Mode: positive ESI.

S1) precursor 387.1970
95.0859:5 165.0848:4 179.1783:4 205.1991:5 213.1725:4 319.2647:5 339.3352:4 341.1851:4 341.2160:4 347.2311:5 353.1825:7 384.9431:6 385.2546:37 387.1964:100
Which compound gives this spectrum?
Fragments with one fitting formula: 95.0859 C7H11+. Formula: undetermined. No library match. Retention 13.9 min.

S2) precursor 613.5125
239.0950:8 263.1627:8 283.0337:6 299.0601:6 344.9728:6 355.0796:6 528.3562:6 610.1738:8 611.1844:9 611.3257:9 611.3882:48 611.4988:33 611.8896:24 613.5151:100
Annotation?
Formula: undetermined. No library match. Retention 14.1 min.

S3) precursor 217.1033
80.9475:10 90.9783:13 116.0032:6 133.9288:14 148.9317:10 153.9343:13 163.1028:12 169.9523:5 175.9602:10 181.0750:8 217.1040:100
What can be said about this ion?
Likely inorganic or metal-containing ion. A better scan would help confirm this. Confidence 0.74. Retention 14.1 min.

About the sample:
Sample origin: Mus musculus
MS platform: Bruker impact HD (Q-TOF)
Preparation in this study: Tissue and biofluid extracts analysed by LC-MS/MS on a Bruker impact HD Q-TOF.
Material: feces
Treatment: saline (vehicle control)
Time: embryonic day 17.5
Data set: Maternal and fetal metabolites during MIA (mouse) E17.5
Tags: Microbiome, pregnancy, fetomaternal
Accession: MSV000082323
